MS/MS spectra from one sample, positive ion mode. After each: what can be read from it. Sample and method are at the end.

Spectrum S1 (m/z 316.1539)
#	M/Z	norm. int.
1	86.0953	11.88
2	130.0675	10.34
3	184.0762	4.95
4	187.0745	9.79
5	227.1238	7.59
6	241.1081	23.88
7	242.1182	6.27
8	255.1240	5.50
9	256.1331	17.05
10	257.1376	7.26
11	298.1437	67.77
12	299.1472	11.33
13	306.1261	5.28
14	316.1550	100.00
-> [M+H]+ of C18H21NO4; best candidate, uncertain: oxycodone, COc1ccc2c3c1OC1C(=O)CCC4(O)C(C2)N(C)CCC314. Retention 2.6 min.
Candidates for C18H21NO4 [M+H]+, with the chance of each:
- oxycodone, COc1ccc2c3c1OC1C(=O)CCC4(O)C(C2)N(C)CCC314, p=0.56
- CN1CCCC23c4c5ccc(O)c4OC2C(=O)CCC3(O)C1C5, p=0.04
- CN1CCC23c4c5ccc(CO)c4OC2C(=O)CCC3(O)C1C5, p=0.04
- CN1CCC23c4c5ccc(O)c4OC2C(=O)CCC3(O)C1CC5, p=0.03
- other, p=0.33
Peaks:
- 316.1550 C18H22NO4+ precursor
- 298.1437 C18H20NO3+ (H2O lost)
- 256.1331 C16H18NO2+ (C2H4O2 lost)
- 242.1182 C15H16NO2+ (C3H6O2 lost)
- 187.0745 C12H11O2+
- 184.0762 C12H10NO+

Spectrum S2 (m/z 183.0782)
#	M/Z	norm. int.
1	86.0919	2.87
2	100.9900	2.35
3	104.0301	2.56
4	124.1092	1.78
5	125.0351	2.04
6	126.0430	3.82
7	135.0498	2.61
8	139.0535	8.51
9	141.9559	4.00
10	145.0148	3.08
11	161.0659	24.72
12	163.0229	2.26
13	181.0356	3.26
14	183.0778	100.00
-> Best ion formula, uncertain: C11H12NaO+. This ion alone may not settle the call. Retention 2.7 min.

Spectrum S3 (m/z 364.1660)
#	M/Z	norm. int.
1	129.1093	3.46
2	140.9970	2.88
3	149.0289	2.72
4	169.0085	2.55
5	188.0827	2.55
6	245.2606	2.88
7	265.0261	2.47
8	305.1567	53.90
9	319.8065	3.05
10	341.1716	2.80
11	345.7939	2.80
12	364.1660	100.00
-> Best ion formula, uncertain: C21H22N3O3+. This scan alone may not settle the call. Retention 2.7 min.

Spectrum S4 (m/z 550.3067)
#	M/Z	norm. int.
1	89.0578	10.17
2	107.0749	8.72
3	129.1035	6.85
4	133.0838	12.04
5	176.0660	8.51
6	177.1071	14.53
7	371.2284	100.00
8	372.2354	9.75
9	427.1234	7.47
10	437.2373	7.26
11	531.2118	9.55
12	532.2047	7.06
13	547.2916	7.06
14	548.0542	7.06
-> C22H48NO14+; most likely C22H44O14 as [M+NH4]+. No structure assigned. Class: Organooxygen compounds. This scan alone may not settle the call. Retention 2.7 min.
Candidates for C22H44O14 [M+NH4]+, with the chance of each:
- OCCOCCOCCOCCOCCOCCOCCOCCOC1OC(CO)C(O)C(O)C1O (in silico), p=0.16
- other, p=0.84
Peaks:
- 437.2373 C20H37O10+
- 371.2284 C16H35O9+

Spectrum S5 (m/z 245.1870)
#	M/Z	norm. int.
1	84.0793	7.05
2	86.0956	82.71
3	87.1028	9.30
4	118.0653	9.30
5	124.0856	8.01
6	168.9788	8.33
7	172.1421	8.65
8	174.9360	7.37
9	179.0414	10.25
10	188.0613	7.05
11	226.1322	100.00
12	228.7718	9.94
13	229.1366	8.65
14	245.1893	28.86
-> Best ion formula, uncertain: C12H25N2O3+. This scan alone may not settle the call. Retention 2.7 min.

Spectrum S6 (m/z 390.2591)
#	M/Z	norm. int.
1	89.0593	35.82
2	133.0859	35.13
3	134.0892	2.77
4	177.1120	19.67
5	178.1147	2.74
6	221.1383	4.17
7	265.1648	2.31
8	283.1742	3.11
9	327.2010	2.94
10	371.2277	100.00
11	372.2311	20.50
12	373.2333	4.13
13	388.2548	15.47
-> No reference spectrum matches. No formula scored well. Low-mass fragments fit 133.0859 C6H13O3+, 89.0593 C4H9O2+. Possible markers: 133.0859 (polyethylene glycol unit), 89.0593 (polyethylene glycol unit). Retention 2.8 min.

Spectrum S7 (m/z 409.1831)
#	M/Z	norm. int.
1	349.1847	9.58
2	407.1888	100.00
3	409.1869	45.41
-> The ion is C16H34KO9+. This ion alone may not settle the call. Much of the strong signal is not assigned to this ion. Retention 2.8 min.

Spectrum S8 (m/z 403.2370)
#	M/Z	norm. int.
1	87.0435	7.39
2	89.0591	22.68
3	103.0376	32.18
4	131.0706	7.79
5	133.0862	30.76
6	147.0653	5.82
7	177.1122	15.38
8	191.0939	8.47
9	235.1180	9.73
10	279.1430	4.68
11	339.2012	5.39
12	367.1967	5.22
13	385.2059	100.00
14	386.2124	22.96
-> Reads as magnesium adduct ion (MgC14H36N4O6Na+). Retention 2.8 min.

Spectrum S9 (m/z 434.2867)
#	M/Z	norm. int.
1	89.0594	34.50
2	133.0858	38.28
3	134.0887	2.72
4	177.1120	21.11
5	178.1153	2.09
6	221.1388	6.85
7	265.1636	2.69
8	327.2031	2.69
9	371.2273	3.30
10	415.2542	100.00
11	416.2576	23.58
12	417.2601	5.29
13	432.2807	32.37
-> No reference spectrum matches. No formula scored well. Low-mass fragments fit 133.0858 C6H13O3+, 89.0594 C4H9O2+. Possible markers: 133.0858 (polyethylene glycol unit), 89.0594 (polyethylene glycol unit). Retention 2.9 min.

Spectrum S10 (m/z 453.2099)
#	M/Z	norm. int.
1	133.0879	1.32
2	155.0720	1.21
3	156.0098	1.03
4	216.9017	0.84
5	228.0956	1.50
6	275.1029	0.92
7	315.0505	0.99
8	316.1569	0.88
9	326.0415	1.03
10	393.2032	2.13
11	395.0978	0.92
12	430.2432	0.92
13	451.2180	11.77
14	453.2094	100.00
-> Best ion formula, uncertain: C24H31F2O6+. This scan alone may not settle the call. Retention 2.9 min.

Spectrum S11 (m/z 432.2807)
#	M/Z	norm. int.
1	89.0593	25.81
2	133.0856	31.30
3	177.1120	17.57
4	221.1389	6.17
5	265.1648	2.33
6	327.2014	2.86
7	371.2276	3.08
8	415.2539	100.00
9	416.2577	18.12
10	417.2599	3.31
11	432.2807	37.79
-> [M+NH4]+ of C18H38O10, probably Nonaethylene glycol, OCCOCCOCCOCCOCCOCCOCCOCCOCCO. Retention 2.9 min.
Candidates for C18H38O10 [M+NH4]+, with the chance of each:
- Nonaethylene glycol, OCCOCCOCCOCCOCCOCCOCCOCCOCCO, p=0.87
- other, p=0.13
Peaks:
- 432.2807 C18H42NO10+ precursor
- 415.2539 C18H39O10+ (NH3 lost)
- 221.1389 C10H21O5+ (*CCOCCOCCOCCOCCO)
- 177.1120 C8H17O4+ (*CCOCCOCCOCCO)
- 133.0856 C6H13O3+ (*CCOCCOCCO)
- 89.0593 C4H9O2+ (*CCOCCO)

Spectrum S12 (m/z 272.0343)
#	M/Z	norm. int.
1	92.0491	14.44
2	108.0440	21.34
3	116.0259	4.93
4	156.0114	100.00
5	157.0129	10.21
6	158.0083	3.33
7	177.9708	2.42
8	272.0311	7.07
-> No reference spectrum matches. Tentative formulas, best first: C9H10N3O5S+ (96% of fragment height). Low-mass fragments fit 108.0440 C6H6NO+, 92.0491 C6H6N+. Retention 2.9 min.

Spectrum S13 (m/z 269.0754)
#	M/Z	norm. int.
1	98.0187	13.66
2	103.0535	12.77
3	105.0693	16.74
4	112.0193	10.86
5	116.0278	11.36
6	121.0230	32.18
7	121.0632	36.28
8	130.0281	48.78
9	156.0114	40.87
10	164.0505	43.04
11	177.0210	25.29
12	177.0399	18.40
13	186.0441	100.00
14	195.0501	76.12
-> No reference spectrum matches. No formula scored well. Low-mass fragments fit 103.0535 C8H7+. Retention 2.9 min.

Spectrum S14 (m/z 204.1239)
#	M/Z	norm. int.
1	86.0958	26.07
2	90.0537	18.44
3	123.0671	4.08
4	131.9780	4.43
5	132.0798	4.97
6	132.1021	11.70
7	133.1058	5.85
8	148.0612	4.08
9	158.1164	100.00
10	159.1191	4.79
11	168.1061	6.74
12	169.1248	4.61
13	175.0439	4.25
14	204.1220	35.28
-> Best ion formula, uncertain: C9H18NO4+. This scan alone may not settle the call. Retention 2.9 min.
Peaks:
- 204.1220 C9H18NO4+ precursor
- 158.1164 C8H16NO2+ (CH2O2 lost)
- 132.1021 C6H14NO2+ (C3H4O2 lost)
- 132.0798 C9H10N+ (H8O4 lost)
- 86.0958 C5H12N+

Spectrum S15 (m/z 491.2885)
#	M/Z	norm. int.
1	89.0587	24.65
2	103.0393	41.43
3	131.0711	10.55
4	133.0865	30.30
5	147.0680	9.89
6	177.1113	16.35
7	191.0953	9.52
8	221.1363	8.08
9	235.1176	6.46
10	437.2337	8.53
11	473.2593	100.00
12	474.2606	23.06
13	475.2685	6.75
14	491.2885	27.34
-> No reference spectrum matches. No formula scored well. Low-mass fragments fit 103.0393 C4H7O3+. Retention 3.0 min.

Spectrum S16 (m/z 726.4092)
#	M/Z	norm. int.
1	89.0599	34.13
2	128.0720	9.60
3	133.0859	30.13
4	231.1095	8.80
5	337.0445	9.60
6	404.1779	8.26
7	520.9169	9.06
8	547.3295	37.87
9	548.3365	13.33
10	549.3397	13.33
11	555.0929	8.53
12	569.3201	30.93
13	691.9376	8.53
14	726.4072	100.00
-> Best ion formula, uncertain: C30H64NO18+. This scan alone may not settle the call. Retention 3.0 min.

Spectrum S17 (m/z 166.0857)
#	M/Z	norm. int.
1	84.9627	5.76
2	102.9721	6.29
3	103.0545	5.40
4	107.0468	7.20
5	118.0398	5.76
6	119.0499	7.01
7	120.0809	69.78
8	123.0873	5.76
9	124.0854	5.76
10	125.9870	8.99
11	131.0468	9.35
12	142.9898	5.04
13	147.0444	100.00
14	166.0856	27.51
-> Best ion formula, uncertain: C9H12NO2+. This scan alone may not settle the call. Retention 3.0 min.

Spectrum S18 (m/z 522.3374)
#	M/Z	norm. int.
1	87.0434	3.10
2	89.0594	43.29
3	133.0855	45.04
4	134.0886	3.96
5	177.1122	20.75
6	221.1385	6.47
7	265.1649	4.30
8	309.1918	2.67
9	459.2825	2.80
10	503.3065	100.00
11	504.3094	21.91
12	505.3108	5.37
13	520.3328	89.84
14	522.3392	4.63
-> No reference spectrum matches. No formula scored well. Low-mass fragments fit 133.0855 C6H13O3+, 89.0594 C4H9O2+. Possible markers: 133.0855 (polyethylene glycol unit), 89.0594 (polyethylene glycol unit). Retention 3.0 min.

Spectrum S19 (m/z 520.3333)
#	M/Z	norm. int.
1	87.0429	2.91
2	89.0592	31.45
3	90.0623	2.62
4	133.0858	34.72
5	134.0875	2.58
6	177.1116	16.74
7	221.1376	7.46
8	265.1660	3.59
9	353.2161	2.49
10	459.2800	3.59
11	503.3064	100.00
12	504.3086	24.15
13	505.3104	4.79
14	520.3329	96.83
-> [M+NH4]+ of C22H46O12, probably undecaethylene glycol, OCCOCCOCCOCCOCCOCCOCCOCCOCCOCCOCCO. Retention 3.1 min.
Candidates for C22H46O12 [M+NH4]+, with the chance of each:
- undecaethylene glycol, OCCOCCOCCOCCOCCOCCOCCOCCOCCOCCOCCO, p=0.86
- other, p=0.14
Peaks:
- 520.3329 C22H50NO12+ precursor
- 503.3064 C22H47O12+ (NH3 lost)
- 221.1376 C10H21O5+ (*CCOCCOCCOCCOCCO)
- 177.1116 C8H17O4+ (*CCOCCOCCOCCO)
- 133.0858 C6H13O3+ (*CCOCCOCCO)
- 89.0592 C4H9O2+ (*CCOCCO)

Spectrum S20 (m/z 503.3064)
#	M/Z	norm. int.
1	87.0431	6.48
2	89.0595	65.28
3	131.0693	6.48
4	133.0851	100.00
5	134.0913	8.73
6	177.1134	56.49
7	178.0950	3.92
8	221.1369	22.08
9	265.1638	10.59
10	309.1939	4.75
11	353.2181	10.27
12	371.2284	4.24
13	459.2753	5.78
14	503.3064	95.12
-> Best ion formula, uncertain: C22H47O12+. Possibly formed in the source. Retention 3.1 min.
Peaks:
- 503.3064 C22H47O12+ precursor
- 371.2284 C16H35O9+
- 265.1638 C12H25O6+
- 133.0851 C6H13O3+
- 131.0693 C6H11O3+
- 89.0595 C4H9O2+
- 87.0431 C4H7O2+

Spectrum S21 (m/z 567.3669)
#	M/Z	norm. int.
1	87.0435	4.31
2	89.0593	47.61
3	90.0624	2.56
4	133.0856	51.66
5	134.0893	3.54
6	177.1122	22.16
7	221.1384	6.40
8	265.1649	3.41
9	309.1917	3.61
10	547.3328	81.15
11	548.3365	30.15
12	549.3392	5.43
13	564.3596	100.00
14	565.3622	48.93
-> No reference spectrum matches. No formula scored well. Low-mass fragments fit 133.0856 C6H13O3+, 89.0593 C4H9O2+. Possible markers: 133.0856 (polyethylene glycol unit), 89.0593 (polyethylene glycol unit). Retention 3.1 min.

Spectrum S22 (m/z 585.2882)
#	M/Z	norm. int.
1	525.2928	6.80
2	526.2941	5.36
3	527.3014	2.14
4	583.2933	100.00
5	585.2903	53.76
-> Best ion formula, uncertain: C24H50KO13+. This ion alone may not settle the call. Much of the strong signal is not assigned to this ion. Retention 3.1 min.

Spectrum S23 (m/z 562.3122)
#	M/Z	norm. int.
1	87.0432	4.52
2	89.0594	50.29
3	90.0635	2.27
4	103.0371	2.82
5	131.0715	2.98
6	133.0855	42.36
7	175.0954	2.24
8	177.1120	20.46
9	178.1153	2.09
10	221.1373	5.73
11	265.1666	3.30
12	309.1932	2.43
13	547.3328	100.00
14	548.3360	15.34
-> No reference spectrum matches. No formula scored well. Low-mass fragments fit 133.0855 C6H13O3+, 89.0594 C4H9O2+. Possible markers: 133.0855 (polyethylene glycol unit), 89.0594 (polyethylene glycol unit). Retention 3.1 min.

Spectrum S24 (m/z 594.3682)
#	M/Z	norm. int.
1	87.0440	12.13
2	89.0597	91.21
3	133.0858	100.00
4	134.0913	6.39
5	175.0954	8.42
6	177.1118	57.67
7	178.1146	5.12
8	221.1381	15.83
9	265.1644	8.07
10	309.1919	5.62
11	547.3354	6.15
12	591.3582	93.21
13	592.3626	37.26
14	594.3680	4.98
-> C25H56NO14+; most likely C25H52O14 as [M+NH4]+. No structure assigned. Class: Organooxygen compounds. Retention 3.2 min.
Candidates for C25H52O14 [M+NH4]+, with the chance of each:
- OCCOCCOCCOCCOCCOCCOCCOCCOCCOCCOCCOCCOCO (in silico), p=0.08
- OCCOCCOCCOCCOCCOCCOCCOCCOCCOCCOCCOCC(O)CO (in silico), p=0.05
- other, p=0.87
Peaks:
- 265.1644 C12H25O6+
- 221.1381 C10H21O5+
- 177.1118 C8H17O4+
- 175.0954 C8H15O4+
- 133.0858 C6H13O3+
- 89.0597 C4H9O2+
- 87.0440 C4H7O2+

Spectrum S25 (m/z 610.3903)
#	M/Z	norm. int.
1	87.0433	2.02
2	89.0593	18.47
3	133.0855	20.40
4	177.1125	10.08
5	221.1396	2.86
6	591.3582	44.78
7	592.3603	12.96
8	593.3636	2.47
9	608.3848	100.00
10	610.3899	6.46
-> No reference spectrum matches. No formula scored well. Low-mass fragments fit 133.0855 C6H13O3+, 89.0593 C4H9O2+. Possible markers: 133.0855 (polyethylene glycol unit), 89.0593 (polyethylene glycol unit). Retention 3.2 min.

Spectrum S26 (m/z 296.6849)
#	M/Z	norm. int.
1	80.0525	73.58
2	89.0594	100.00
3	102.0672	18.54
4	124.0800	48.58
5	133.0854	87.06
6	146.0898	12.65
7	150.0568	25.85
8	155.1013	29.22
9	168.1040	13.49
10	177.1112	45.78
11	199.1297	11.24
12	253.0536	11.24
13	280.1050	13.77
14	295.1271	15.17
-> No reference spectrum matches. No formula scored well. Low-mass fragments fit 89.0594 C4H9O2+. Possible markers: 89.0594 (polyethylene glycol unit). Retention 3.2 min.

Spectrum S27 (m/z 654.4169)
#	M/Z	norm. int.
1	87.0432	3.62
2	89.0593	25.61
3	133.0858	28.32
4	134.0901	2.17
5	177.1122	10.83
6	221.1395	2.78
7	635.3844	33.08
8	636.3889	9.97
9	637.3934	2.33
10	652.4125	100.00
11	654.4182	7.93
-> [M+NH4]+ of C28H58O15, probably HO-PEG14-OH, OCCOCCOCCOCCOCCOCCOCCOCCOCCOCCOCCOCCOCCOCCO. The selected precursor is its M+2 isotope peak. Retention 3.2 min.

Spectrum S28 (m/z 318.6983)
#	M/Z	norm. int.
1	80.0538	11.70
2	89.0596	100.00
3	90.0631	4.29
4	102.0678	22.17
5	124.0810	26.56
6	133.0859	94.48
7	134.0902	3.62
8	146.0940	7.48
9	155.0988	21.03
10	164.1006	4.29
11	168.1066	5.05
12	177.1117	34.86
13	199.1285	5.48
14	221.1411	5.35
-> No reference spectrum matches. No formula scored well. Low-mass fragments fit 89.0596 C4H9O2+. Possible markers: 89.0596 (polyethylene glycol unit). Retention 3.3 min.

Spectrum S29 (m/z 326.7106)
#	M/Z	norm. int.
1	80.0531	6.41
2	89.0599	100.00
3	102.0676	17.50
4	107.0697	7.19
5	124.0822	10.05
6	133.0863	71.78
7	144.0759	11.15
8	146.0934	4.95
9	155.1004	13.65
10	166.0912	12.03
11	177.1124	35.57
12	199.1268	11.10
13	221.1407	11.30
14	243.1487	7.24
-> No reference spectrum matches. No formula scored well. Low-mass fragments fit 107.0697 C4H11O3+, 89.0599 C4H9O2+. Possible markers: 89.0599 (polyethylene glycol unit). Retention 3.3 min.

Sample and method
Sample origin: Homo sapiens
Instrument: maXis impact HD
Extract: 90% ethanol-water
Material: stool (fecal swab)
Method: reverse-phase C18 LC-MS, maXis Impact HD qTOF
Dataset: American Gut Phase 1 - Metabolomics
